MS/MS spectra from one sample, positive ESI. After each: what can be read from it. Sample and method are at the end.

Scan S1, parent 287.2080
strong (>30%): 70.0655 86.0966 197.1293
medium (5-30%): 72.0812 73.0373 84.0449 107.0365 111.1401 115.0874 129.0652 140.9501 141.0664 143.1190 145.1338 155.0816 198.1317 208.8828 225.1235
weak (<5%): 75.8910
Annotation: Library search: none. Candidate ion formulas, none certain: C13H27N4O3+, score 0.63. The first would be C13H26N4O3 as [M+H]+. Assuming C13H27N4O3+: fragment formulas: 197.1293 C10H17N2O2+, 155.0816 C7H11N2O2+, 145.1338 C7H17N2O+, 143.1190 C7H15N2O+, 141.0664 C6H9N2O2+, 129.0652 C5H9N2O2+, 115.0874 C5H11N2O+, 86.0966 C5H12N+, 84.0449 C4H6NO+, 72.0812 C4H10N+, 70.0655 C4H8N+. RT 89 s.

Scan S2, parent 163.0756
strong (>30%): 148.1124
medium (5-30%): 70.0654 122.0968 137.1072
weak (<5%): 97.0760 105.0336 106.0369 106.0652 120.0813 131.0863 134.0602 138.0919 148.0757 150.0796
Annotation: Tentative composition C10H11O2+. Another ion of the same compound would help confirm this. Much of the strong signal is not assigned to this ion. RT 119 s.

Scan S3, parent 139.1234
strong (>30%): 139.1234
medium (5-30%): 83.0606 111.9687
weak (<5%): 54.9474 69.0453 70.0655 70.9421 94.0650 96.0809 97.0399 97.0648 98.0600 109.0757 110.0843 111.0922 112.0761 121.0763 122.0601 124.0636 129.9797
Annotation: Composition C8H15N2+; not identified further. A better scan would help confirm this. RT 72 s.

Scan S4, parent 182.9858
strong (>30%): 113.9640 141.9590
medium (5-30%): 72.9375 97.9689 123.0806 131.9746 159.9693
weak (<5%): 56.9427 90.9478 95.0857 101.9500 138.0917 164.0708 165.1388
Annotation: Likely inorganic or metal-containing ion. Estimated probability 0.80. RT 117 s.

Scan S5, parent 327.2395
strong (>30%): 86.0966 [C5H12N+] 199.1812 [C11H23N2O+] 227.1758 [C12H23N2O2+]
medium (5-30%): 70.0655 [C4H8N+] 112.1123 [C7H14N+] 140.0711 [C7H10NO2+] 200.1837 225.1962 [C13H25N2O+]
weak (<5%): 72.0811 [C4H10N+] 87.0999 112.0759 129.1029 169.1338 [C9H17N2O+] 171.1132 [C8H15N2O2+] 183.1498 199.1084 214.1548 228.1784 284.1964
Annotation: Tentative composition C16H31N4O3+. Estimated probability 0.76. RT 146 s.

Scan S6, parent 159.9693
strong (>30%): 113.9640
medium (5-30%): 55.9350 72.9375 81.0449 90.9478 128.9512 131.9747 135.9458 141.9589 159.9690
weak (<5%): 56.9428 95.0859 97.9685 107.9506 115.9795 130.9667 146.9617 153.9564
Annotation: Likely inorganic or metal-containing ion. Estimated probability 0.80. RT 94 s.

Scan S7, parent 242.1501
strong (>30%): 86.0966 [C5H12N+] 197.1291 [C10H17N2O2+ (loss of CH3NO)]
medium (5-30%): 84.0446 [C4H6NO+] 129.0664 [C5H9N2O2+] 141.0662 [C6H9N2O2+] 198.1324
weak (<5%): 70.0657 87.1002 113.0710 129.1027 [C6H13N2O+] 131.1185 [C6H15N2O+] 225.1230 242.1502 [C11H20N3O3+ (precursor)]
Annotation: [M+H]+ of C11H19N3O3; a weak lead is CC(C)CC1NC(=O)C(CCC(N)=O)NC1=O or something close to it. Estimated probability 0.51. RT 93 s.
Chance of each structure for C11H19N3O3 [M+H]+: CC(C)CC1NC(=O)C(CCC(N)=O)NC1=O 0.51 | CC(C)CC(NC(=O)C1CCC(=O)N1)C(N)=O 0.14 | something else 0.35

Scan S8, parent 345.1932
strong (>30%): 70.0655 [C4H8N+] 120.0810 [C8H10N+] 127.0869 [C6H11N2O+] 191.1183 [C11H15N2O+] 219.1132 [C12H15N2O2+]
medium (5-30%): 86.0965 [C5H12N+] 89.0599 104.0531 105.0337 [C7H5O+] 129.1025 [C6H13N2O+] 143.1184 [C7H15N2O+] 163.0755 [C10H11O2+] 164.0788 189.1239 [C8H17N2O3+] 198.1240 [C9H16N3O2+] 345.1934 [C18H25N4O3+ (precursor)]
weak (<5%): 56.0501 72.0812 [C4H10N+] 128.0902 129.0662 149.0602 [C9H9O2+] 156.0766 157.0969 [C7H13N2O2+] 192.1221 208.1081 [C10H14N3O2+] 253.1298 276.1353 317.0825
Annotation: Tentative composition C18H25N4O3+. Another ion of the same compound would help confirm this. Estimated probability 0.63. RT 140 s.

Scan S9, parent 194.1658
strong (>30%): 126.1155 194.1658 [C11H20N3+ (precursor)]
medium (5-30%): 127.1191
weak (<5%): 70.0655 89.0599 111.0920 125.1077 [C7H13N2+ (loss of C4H7N)] 149.1073 177.1017 177.1394
Annotation: Tentative composition C11H20N3+. This spectrum alone may not be enough to confirm it. Estimated probability 0.79. RT 83 s.

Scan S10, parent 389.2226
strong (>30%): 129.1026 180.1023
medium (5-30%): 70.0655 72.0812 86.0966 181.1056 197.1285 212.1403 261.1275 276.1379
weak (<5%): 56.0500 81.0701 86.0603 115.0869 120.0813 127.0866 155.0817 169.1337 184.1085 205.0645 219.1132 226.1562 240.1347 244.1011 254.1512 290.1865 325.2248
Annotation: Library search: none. Candidate ion formulas, none certain: C25H29N2O2+, score 0.57. The first would be C25H28N2O2 as [M+H]+. Assuming C25H29N2O2+: main product ions: 261.1275 C19H17O+, 197.1285 C10H17N2O2+, 180.1023 C10H14NO2+, 169.1337 C9H17N2O+, 129.1026 C6H13N2O+, 86.0966 C5H12N+, 72.0812 C4H10N+, 70.0655 C4H8N+. RT 121 s.

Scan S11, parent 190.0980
strong (>30%): 120.0811 [C8H10N+ (loss of C2H2N2O)] 190.0980 [C10H12N3O+ (precursor)]
medium (5-30%): 162.1029 [C9H12N3+ (loss of CO)]
weak (<5%): 105.9633 121.0842 121.9666 137.0602 173.0818
Annotation: Composition C10H12N3O+; not identified further. A better scan would help confirm this. Estimated probability 0.95. RT 83 s.

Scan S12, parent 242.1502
strong (>30%): 86.0966 [C5H12N+] 197.1290 [C10H17N2O2+ (loss of CH3NO)]
medium (5-30%): 84.0445 [C4H6NO+] 129.0661 [C5H9N2O2+] 141.0662 [C6H9N2O2+]
weak (<5%): 70.0654 87.1001 113.0713 129.1028 131.1182 198.1324 225.1234 [C11H17N2O3+ (loss of NH3)]
Annotation: [M+H]+ of C11H19N3O3; a weak lead is CC(C)CC1NC(=O)C(CCC(N)=O)NC1=O or something close to it. Estimated probability 0.51. RT 115 s.
Chance of each structure for C11H19N3O3 [M+H]+: CC(C)CC1NC(=O)C(CCC(N)=O)NC1=O 0.51 | CC(C)CC(NC(=O)C1CCC(=O)N1)C(N)=O 0.14 | something else 0.35

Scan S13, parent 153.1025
strong (>30%): 153.1025 [C8H13N2O+ (precursor)]
medium (5-30%): 93.0701 [C7H9+ (loss of CH4N2O)] 111.0558 [C5H7N2O+ (loss of C3H6)] 111.0807 [C7H11O+ (loss of CH2N2)]
weak (<5%): 58.0656 [C3H8N+ (loss of C5H5NO)] 81.0703 [C6H9+ (loss of C2H4N2O)] 88.0679 95.0490 [C6H7O+ (loss of C2H6N2)] 102.0221 107.0858 108.0804 [C7H10N+ (loss of CH3NO)] 110.0477 111.1188 112.0065 125.0966 129.0200 130.0172 135.0808
Annotation: Likely formula C8H12N2O ([M+H]+, ion C8H13N2O+). Estimated probability 0.87. RT 148 s.
Chance of each structure for C8H12N2O [M+H]+: 5-butyl-1H-pyrimidin-2-one, CCCCc1cnc(=O)[nH]c1 0.11 | 5-(2-methylpropyl)-1H-pyrimidin-2-one, CC(C)Cc1cnc(=O)[nH]c1 0.07 | something else 0.82

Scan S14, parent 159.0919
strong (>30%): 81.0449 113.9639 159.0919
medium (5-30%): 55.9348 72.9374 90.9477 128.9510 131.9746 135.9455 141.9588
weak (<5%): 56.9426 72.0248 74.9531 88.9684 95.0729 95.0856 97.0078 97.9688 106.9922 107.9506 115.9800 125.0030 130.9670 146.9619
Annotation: Likely formula C10H10N2 ([M+H]+, ion C10H11N2+). RT 95 s.

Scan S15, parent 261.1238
strong (>30%): 86.0603 [C4H8NO+] 120.0811 [C8H10N+] 261.1238 [C14H17N2O3+ (precursor)]
medium (5-30%): 68.0499 [C4H6N+] 70.0655 [C4H8N+] 169.0860 [C9H13O3+ (loss of C5H4N2)] 187.1237 [C12H15N2+ (loss of C2H2O3)] 215.1181 [C13H15N2O+ (loss of CH2O2)] 233.1289 [C13H17N2O2+ (loss of CO)]
weak (<5%): 101.0602 109.0651 121.0845 167.0703 170.0689 170.0969 [C12H12N+ (loss of C2H5NO3)] 243.1139
Annotation: Likely cyclo(-L-Phe-D-6-Hyp), O=C1C(Cc2ccccc2)N=C(O)C2(O)CCCN12 or a close isomer (C14H16N2O3, [M+H]+). Estimated probability 0.73. RT 133 s.
Chance of each structure for C14H16N2O3 [M+H]+: cyclo(-L-Phe-D-6-Hyp), O=C1C(Cc2ccccc2)N=C(O)C2(O)CCCN12 0.15 | cyclo(Phe-4-Hyp), O=C1C(Cc2ccccc2)N=C(O)C2CC(O)CN12 0.15 | 3S-hydroxylcyclo(S-Pro-S-Phe), O=C1NC(Cc2ccccc2)C(=O)N2C(O)CCC12 0.08 | something else 0.62

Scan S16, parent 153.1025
strong (>30%): 153.1025 [C8H13N2O+ (precursor)]
medium (5-30%): 58.0656 [C3H8N+ (loss of C5H5NO)] 84.0810 [C5H10N+ (loss of C3H3NO)] 86.0965 [C5H12N+ (loss of C3HNO)] 108.0810 [C7H10N+ (loss of CH3NO)] 111.0805 [C7H11O+ (loss of CH2N2)] 130.0171 136.1126
weak (<5%): 59.0494 [C3H7O+ (loss of C5H6N2)] 59.0735 67.0546 [C5H7+ (loss of C3H6N2O)] 71.0055 72.0811 [C4H10N+ (loss of C4H3NO)] 80.0498 [C5H6N+ (loss of C3H7NO)] 89.0587 93.0700 [C7H9+ (loss of CH4N2O)] 95.0492 [C6H7O+ (loss of C2H6N2)] 102.0220 109.0649 [C7H9O+ (loss of CH4N2)] 109.9594 112.0069 113.1544 124.0763 [C7H10NO+ (loss of CH3N)] 125.1080 [C7H13N2+ (loss of CO)] 134.0607 136.0769 [C8H10NO+ (loss of NH3)] 138.0793 [C7H10N2O+•] 139.0642
Annotation: Likely formula C8H12N2O ([M+H]+, ion C8H13N2O+). Estimated probability 0.83. RT 84 s.

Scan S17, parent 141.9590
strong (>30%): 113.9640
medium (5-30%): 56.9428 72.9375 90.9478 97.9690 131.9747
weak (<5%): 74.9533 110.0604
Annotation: Likely inorganic or metal-containing ion. Estimated probability 0.80. RT 76 s.

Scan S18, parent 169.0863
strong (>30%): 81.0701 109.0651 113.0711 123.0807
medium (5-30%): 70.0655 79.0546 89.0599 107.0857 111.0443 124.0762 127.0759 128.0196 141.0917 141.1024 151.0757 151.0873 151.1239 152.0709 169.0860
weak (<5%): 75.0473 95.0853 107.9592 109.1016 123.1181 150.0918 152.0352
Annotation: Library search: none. Formula: undetermined. Mass differences fit C2H2O to 127.0759, CH2O2 to 123.0807, C2H4O2 to 109.0651. Fragments with one fitting formula: 141.0917 C8H13O2+, 127.0759 C7H11O2+, 124.0762 C7H10NO+, 123.0807 C8H11O+, 113.0711 C5H9N2O+, 111.0443 C6H7O2+, 109.0651 C7H9O+, 107.0857 C8H11+, 89.0599 C4H9O2+, 81.0701 C6H9+, 79.0546 C6H7+. RT 70 s.

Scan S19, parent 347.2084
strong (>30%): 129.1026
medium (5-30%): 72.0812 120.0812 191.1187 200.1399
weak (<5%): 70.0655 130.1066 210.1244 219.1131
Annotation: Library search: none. Candidate ion formulas, none certain: C18H27N4O3+, score 0.80. The first would be C18H26N4O3 as [M+H]+. Assuming C18H27N4O3+: fragments: 210.1244 C10H16N3O2+, 200.1399 C9H18N3O2+, 191.1187 C11H15N2O+, 129.1026 C6H13N2O+, 120.0812 C8H10N+, 72.0812 C4H10N+. RT 139 s.

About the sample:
Source: Homo sapiens
Instrument: Q Exactive
Material: tooth crown (enamel and dentin)
Treatment: no bleaching (control)
Method: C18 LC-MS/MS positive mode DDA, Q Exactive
Dataset: phase 3 300 human teeth samples
Accession: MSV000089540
